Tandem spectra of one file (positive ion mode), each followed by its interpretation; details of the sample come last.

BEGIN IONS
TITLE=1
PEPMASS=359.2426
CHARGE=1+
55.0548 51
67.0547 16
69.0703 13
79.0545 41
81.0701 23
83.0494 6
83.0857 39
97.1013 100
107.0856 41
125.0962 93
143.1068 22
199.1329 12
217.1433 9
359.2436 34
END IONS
Low-mass fragments fit 125.0962 C8H13O+, 107.0856 C8H11+, 97.1013 C7H13+, 83.0857 C6H11+, 79.0545 C6H7+. Formula: undetermined. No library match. Observed at 3.7 min.

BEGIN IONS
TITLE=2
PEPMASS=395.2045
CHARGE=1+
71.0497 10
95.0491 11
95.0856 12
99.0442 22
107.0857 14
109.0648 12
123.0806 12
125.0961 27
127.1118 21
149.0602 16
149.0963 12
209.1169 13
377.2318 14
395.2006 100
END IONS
Low-mass fragments fit 149.0963 C10H13O+, 127.1118 C8H15O+, 125.0961 C8H13O+, 107.0857 C8H11+, 99.0442 C5H7O2+. Ranked ion formulas (unconfirmed): C19H32NaO7+ (score 0.39, explains 90%). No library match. Observed at 3.7 min.

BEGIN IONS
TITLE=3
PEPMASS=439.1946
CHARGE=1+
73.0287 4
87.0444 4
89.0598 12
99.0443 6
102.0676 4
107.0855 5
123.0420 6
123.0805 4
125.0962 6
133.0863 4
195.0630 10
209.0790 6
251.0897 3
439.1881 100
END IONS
Low-mass fragments fit 133.0863 C6H13O3+, 125.0962 C8H13O+, 107.0855 C8H11+, 99.0443 C5H7O2+, 89.0598 C4H9O2+. Often a marker: 133.0863 (polyethylene glycol unit), 89.0598 (polyethylene glycol unit); isomers are possible. Ranked ion formulas (unconfirmed): C20H32NaO9+ (score 0.12, explains 96%). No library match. Observed at 3.6 min.

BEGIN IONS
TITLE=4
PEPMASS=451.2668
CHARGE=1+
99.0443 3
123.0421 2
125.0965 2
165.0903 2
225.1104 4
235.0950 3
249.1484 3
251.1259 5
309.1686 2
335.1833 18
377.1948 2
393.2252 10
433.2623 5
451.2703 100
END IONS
Low-mass fragments fit 125.0965 C8H13O+, 99.0443 C5H7O2+. Ranked ion formulas (unconfirmed): C23H40NaO7+ (score 0.25, explains 78%). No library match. Observed at 3.7 min.

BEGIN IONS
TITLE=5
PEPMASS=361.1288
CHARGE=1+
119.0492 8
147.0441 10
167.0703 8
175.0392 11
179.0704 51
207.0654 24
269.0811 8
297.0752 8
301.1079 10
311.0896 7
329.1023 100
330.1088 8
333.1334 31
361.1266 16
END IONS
Neutral losses: CO to 333.1334, CH4O to 329.1023, C2H4O2 to 301.1079. Ion C19H21O7+, likely [M+H]+ of C19H20O7; structure open. (p = 0.75). Observed at 3.5 min.

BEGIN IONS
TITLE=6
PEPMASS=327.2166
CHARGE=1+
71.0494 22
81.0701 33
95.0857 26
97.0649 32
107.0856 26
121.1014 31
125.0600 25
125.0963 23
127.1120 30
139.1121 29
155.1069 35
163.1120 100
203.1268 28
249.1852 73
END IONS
Ion C18H31O5+, likely [M+H]+ of C18H30O5; structure open. (p = 0.87). Observed at 3.6 min.

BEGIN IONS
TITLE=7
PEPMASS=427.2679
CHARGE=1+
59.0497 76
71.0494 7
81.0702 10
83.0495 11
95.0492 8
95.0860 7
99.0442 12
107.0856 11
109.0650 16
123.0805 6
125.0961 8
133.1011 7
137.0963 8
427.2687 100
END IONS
Tentative composition C23H39O7+. This ion alone may not settle the call. (p = 0.59). Observed at 3.7 min.

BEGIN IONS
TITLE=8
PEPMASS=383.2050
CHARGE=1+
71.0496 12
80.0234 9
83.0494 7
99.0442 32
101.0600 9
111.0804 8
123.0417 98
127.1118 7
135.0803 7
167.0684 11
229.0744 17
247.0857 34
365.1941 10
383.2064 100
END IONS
Neutral losses: H2O to 365.1941. Tentative composition C18H32NaO7+. This ion alone may not settle the call. (p = 0.54). Observed at 3.5 min.

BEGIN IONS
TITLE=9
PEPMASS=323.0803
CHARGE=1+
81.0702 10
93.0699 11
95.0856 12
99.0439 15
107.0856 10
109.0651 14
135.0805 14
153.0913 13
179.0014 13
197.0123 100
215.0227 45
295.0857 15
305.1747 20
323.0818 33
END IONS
Reads as metal adduct ion. A better scan would help confirm this. (p = 0.69). Observed at 3.7 min.

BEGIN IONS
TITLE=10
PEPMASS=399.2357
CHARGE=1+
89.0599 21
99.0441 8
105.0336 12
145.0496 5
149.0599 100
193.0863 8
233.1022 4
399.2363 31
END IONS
Ion C19H36NaO7+, likely [M+Na]+ of C19H36O7; structure open. A better scan would help confirm this. (p = 0.82). Observed at 3.7 min.

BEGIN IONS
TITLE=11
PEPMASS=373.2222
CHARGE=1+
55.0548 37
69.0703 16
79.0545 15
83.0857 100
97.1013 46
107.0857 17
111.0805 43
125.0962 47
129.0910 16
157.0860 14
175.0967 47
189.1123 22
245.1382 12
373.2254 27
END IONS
Fragments: 175.0967 C8H15O4+, 125.0962 C8H13O+, 83.0857 C6H11+. Tentative composition C19H33O7+. (p = 0.88). Observed at 3.6 min.

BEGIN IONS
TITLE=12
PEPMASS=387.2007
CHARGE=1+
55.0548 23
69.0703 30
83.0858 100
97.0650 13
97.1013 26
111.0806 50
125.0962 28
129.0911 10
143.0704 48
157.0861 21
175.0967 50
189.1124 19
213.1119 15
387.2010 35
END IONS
Tentative composition C19H31O8+. (p = 0.88). Observed at 3.6 min.

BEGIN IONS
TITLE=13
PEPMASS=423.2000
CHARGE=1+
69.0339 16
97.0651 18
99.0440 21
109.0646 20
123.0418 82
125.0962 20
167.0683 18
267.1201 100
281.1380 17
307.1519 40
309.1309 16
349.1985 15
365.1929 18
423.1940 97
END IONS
Tentative composition C20H32NaO8+. This ion alone may not settle the call. (p = 0.69). Observed at 3.5 min.

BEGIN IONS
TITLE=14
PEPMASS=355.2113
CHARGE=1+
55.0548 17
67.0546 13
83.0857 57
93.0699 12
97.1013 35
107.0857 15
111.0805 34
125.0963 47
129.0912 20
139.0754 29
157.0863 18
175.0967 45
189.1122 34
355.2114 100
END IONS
Fragment formulas: 175.0967 C8H15O4+, 125.0963 C8H13O+, 83.0857 C6H11+. Tentative composition C19H31O6+. (p = 0.88). Observed at 3.6 min.

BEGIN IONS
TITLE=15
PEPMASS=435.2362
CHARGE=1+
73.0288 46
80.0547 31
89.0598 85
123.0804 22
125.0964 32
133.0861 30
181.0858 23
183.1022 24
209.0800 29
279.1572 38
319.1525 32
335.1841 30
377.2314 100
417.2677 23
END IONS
Low-mass fragments fit 133.0861 C6H13O3+, 125.0964 C8H13O+, 123.0804 C8H11O+, 89.0598 C4H9O2+, 73.0288 C3H5O2+. Often a marker: 133.0861 (polyethylene glycol unit), 89.0598 (polyethylene glycol unit); isomers are possible. Formula: undetermined. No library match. Observed at 3.6 min.

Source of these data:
Species: Homo sapiens
Acquired on: Q Exactive
Preparation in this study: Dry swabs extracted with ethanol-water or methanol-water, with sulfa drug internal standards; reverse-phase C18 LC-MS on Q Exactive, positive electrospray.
Sample metadata: clinical group: Staphylococcus aureus device infection; material: skin swab; method: C18 reverse phase, positive ESI, Q Exactive; time: day 31; extract: ethanol-water (1:1); treatment: bacteriophage therapy with antibiotics
Study: Bacteriophage
Keywords: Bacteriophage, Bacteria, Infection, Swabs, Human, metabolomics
